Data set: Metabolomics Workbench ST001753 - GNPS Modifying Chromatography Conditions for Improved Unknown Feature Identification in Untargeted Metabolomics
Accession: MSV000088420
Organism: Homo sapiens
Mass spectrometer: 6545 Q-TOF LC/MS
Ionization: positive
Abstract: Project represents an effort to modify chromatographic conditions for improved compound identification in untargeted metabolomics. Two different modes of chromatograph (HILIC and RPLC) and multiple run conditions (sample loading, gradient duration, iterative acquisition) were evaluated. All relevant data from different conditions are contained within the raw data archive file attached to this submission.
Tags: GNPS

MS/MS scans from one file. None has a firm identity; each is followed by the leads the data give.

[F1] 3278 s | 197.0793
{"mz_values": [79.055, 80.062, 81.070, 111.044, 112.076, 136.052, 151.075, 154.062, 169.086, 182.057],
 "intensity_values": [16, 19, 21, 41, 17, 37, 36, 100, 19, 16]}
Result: Low-mass fragments fit 111.044 C6H7O2+, 81.070 C6H9+.

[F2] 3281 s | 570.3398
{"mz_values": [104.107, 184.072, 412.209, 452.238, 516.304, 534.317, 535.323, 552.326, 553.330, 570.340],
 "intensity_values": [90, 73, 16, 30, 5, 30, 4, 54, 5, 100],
 "assignment": ["C5H14NO+", "C5H15NO4P+", "C17H35NO8P+", "C20H39NO8P+", "", "C26H49NO8P+ (2 H2O lost)", "", "C26H51NO9P+ (H2O lost)", "", "C26H53NO10P+ (precursor)"]}
Result: A weak lead: LPC 18:1;O3, C26H52NO10P, [M+H]+. (p = 0.91)

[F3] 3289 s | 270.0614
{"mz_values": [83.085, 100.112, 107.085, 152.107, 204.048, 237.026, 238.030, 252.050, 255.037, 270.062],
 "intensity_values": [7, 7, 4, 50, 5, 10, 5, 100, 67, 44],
 "assignment": ["C6H11+", "", "C8H11+", "C9H14NO+", "C11H10NOS+ (CH6OS lost)", "C11H11NOS2+•", "", "C12H14NOS2+ (H2O lost)", "C11H13NO2S2+•", "C12H16NO2S2+ (precursor)"]}
Result: Best ion formula, uncertain: C12H16NO2S2+. (p = 0.73)

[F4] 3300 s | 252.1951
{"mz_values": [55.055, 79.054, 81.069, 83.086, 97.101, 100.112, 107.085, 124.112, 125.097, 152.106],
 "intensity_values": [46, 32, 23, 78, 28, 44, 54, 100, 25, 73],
 "assignment": ["C4H7+", "C6H7+", "C6H9+", "C6H11+", "C7H13+", "C6H14N+", "C8H11+", "C8H14N+", "C8H13O+", "C9H14NO+"]}
Result: Best ion formula, uncertain: C15H26NO2+. (p = 0.80)

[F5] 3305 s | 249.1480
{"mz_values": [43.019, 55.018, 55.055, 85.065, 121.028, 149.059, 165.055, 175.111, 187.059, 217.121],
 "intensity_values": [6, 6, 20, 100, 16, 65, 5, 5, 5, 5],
 "assignment": ["", "C3H3O+", "C4H7+", "C5H9O+ (*C1(OC)CCC1)", "C7H5O2+", "C9H9O2+ (*C(=O)c1ccc(OCC)cc1)", "C9H9O3+ (C6H12 lost)", "C12H15O+ (C3H6O2 lost)", "", ""]}
Result: Likely 1-(4-ethoxyphenyl)-2-(1-methoxycyclobutyl)ethanone, CCOc1ccc(C(=O)CC2(OC)CCC2)cc1 (C15H20O3, [M+H]+). (p = 0.70).
Candidates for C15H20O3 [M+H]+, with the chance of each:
  0.70 1-(4-ethoxyphenyl)-2-(1-methoxycyclobutyl)ethanone, CCOc1ccc(C(=O)CC2(OC)CCC2)cc1
  0.30 something else

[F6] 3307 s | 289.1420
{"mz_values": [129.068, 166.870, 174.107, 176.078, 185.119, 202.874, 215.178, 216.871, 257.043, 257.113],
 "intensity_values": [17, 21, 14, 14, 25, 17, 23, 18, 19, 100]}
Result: Not annotated.

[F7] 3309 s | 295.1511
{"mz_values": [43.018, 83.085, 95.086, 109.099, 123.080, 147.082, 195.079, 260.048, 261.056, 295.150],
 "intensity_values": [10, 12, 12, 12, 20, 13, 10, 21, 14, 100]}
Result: Low-mass fragments fit 95.086 C7H11+, 83.085 C6H11+, 43.018 C2H3O+.

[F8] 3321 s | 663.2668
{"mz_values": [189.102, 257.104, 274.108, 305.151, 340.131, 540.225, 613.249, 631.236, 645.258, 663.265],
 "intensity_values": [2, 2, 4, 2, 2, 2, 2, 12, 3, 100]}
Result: Candidate ion formulas, none certain: C32H38F3N4O8+ (78% of fragment height); C34H39N4O10+ (69% of fragment height). Top candidate: [M+H]+ of C32H37F3N4O8. Assuming C32H38F3N4O8+: main product ions: 631.236 C31H34F3N4O7+, 613.249 C28H36F3N4O8+.

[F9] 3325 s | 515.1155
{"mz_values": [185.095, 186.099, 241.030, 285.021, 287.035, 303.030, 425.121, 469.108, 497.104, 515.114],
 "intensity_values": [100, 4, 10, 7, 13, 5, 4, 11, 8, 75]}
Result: Losses from the precursor: CH2O2 to 469.108. Candidate ion formulas, none certain: C21H27N2O9S2+ (90% of fragment height).

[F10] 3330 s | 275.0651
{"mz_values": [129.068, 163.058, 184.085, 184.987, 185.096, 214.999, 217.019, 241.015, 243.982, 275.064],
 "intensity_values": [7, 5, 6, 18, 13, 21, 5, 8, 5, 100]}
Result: Not annotated.

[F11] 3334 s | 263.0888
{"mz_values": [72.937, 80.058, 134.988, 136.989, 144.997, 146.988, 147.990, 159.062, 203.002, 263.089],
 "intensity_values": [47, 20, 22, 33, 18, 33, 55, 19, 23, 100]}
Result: No annotation.

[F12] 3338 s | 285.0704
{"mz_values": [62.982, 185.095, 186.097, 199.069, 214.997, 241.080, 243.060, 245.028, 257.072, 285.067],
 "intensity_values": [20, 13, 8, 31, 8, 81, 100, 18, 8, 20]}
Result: Losses from the precursor: C2H2O to 243.060, CO2 to 241.080, C3H2O3 to 199.069.

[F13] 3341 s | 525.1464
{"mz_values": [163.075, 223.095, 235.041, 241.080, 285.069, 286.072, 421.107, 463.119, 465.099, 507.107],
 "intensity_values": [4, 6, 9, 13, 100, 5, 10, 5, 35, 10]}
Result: Candidate ion formulas, none certain: C21H25N4O12+ (82% of fragment height).

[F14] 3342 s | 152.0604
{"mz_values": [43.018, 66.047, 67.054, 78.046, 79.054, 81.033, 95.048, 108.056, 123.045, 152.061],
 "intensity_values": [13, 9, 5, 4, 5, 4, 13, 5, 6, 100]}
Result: Low-mass fragments fit 123.045 C7H7O2+, 43.018 C2H3O+.

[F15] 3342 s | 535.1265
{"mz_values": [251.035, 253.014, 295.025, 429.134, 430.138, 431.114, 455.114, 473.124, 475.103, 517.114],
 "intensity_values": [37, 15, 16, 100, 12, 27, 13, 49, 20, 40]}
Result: Losses from the precursor: H2O to 517.114, C2H4O2 to 475.103.

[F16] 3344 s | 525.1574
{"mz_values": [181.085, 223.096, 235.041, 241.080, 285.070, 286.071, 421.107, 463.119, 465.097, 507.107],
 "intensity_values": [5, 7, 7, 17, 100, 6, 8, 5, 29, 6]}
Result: Candidate ion formulas, none certain: C19H29N2O15+ (80% of fragment height).

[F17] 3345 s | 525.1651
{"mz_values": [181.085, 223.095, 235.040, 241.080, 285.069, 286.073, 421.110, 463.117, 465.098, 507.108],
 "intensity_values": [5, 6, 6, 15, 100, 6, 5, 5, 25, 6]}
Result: Unknown.

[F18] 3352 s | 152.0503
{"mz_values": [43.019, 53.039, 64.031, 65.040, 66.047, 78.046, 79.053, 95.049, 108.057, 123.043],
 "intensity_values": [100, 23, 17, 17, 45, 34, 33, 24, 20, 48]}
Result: Low-mass fragments fit 79.053 C6H7+, 43.019 C2H3O+.

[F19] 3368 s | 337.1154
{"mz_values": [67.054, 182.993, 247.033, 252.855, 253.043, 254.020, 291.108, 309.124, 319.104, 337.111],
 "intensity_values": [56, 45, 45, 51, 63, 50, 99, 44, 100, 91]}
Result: Losses from the precursor: H2O to 319.104, CH2O2 to 291.108. Low-mass fragments fit 67.054 C5H7+.

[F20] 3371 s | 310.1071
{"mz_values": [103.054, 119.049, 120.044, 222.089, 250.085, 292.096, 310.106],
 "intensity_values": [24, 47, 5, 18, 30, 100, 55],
 "assignment": ["C8H7+", "C8H7O+", "C7H6NO+", "", "C16H12NO2+ (C2H4O2 lost)", "C18H14NO3+ (H2O lost)", "C18H16NO4+ (precursor)"]}
Result: Tentatively O=C(O)CCc1nc(-c2ccc(O)cc2)c(-c2ccccc2)o1 (C18H15NO4, [M+H]+). Likely class: Azoles. (p = 0.53).
Candidates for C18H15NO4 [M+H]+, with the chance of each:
  0.53 O=C(O)CCc1nc(-c2ccc(O)cc2)c(-c2ccccc2)o1
  0.11 O=C(O)CCc1nc(-c2ccccc2)c(-c2ccc(O)cc2)o1
  0.36 something else

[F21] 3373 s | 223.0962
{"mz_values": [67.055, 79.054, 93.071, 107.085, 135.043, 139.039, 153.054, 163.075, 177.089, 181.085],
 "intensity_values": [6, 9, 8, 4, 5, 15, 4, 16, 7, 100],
 "assignment": ["C5H7+", "C6H7+", "C7H9+", "C8H11+", "C8H7O2+ (C4H8O2 lost)", "C7H7O3+ (C5H8O lost)", "C8H9O3+ (C4H6O lost)", "C10H11O2+ (C2H4O2 lost)", "", "C10H13O3+ (C2H2O lost)"]}
Result: The ion is C12H15O4+. Likely class: Fatty Acyls. (p = 1.00).
Candidates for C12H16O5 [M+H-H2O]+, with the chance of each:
  0.30 CMPF, CCCc1oc(CCC(=O)O)c(C(=O)O)c1C
  0.70 something else

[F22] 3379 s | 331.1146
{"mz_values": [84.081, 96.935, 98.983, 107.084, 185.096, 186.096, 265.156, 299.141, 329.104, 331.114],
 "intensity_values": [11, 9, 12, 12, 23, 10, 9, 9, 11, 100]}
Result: Low-mass fragments fit 84.081 C5H10N+.

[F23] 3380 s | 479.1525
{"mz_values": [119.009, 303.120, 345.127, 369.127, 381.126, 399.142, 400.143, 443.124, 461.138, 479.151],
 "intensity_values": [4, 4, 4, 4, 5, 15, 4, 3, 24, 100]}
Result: Losses from the precursor: C6H8O6 to 303.120.

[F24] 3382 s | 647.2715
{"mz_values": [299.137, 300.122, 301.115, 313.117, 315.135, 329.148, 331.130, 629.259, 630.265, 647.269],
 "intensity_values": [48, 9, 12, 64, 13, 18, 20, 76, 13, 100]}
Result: Losses from the precursor: H2O to 629.259. Candidate ion formulas, none certain: C34H39N4O9+ (94% of fragment height).

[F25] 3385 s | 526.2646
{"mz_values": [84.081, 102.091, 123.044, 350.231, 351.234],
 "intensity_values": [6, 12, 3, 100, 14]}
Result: Losses from the precursor: C6H8O6 to 350.231. Low-mass fragments fit 102.091 C5H12NO+, 84.081 C5H10N+.

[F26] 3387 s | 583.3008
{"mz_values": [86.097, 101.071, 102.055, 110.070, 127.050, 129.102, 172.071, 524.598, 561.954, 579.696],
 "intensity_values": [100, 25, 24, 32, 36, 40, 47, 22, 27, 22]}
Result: Low-mass fragments fit 172.071 C6H10N3O3+, 129.102 C6H13N2O+, 127.050 C5H7N2O2+, 110.070 C5H8N3+, 102.055 C4H8NO2+, 101.071 C4H9N2O+, 86.097 C5H12N+.

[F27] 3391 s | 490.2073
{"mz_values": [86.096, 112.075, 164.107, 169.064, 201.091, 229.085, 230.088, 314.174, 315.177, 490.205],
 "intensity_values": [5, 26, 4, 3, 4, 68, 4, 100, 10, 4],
 "assignment": ["C5H12N+", "C6H10NO+", "", "", "C13H13O2+", "C14H13O3+", "", "C19H24NO3+", "", "C25H32NO9+ (precursor)"]}
Result: C25H32NO9+; most likely C25H31NO9 as [M+H]+. No structure assigned. Likely class: Organooxygen compounds. (p = 0.89).
Candidates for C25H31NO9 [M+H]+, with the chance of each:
  0.15 COc1cc(C=CC=CC=CC(=O)N2CCCCC2)ccc1OC1OC(C(=O)O)C(O)C(O)C1O (in silico)
  0.85 something else

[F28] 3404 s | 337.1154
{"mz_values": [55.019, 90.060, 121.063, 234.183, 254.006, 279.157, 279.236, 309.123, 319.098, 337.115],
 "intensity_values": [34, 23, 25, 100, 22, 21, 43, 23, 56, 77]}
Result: The ion is C17H18N2NaO4+. This ion alone may not settle the call.

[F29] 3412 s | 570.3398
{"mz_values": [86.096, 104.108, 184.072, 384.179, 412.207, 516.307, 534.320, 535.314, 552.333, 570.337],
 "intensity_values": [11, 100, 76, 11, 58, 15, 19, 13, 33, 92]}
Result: Losses from the precursor: 3 H2O to 516.307. Candidate ion formulas, none certain: C31H49NNaO7+ (62% of fragment height). Top candidate: [M+Na]+ of C31H49NO7. Assuming C31H49NNaO7+: peaks explained: 412.207 C22H31NNaO5+, 384.179 C20H27NNaO5+, 184.072 C10H11NNaO+, 104.108 C5H14NO+, 86.096 C5H12N+.

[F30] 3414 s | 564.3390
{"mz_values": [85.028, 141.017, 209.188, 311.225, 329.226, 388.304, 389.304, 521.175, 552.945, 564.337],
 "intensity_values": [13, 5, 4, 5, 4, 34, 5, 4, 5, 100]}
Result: Losses from the precursor: C6H8O6 to 388.304. Low-mass fragments fit 85.028 C4H5O2+.

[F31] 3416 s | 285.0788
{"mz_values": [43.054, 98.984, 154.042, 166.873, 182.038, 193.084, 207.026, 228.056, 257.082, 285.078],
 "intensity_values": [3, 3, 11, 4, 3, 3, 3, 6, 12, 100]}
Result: C16H14ClN2O+; most likely C16H13ClN2O as [M+H]+. No structure assigned.

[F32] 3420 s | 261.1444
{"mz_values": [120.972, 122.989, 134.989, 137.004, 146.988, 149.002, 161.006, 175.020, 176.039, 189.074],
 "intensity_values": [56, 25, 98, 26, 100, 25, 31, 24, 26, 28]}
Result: Unknown.

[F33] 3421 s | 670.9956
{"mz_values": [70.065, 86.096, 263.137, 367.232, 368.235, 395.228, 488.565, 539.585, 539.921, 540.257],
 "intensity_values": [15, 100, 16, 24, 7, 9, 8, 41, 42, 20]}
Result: Low-mass fragments fit 86.096 C5H12N+, 70.065 C4H8N+.

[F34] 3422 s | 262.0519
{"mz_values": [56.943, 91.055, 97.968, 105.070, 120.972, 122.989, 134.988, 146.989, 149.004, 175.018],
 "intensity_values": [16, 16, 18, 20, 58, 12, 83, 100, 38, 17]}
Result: Reads as iron adduct ion (FeC12H16NO2+). (p = 0.82)
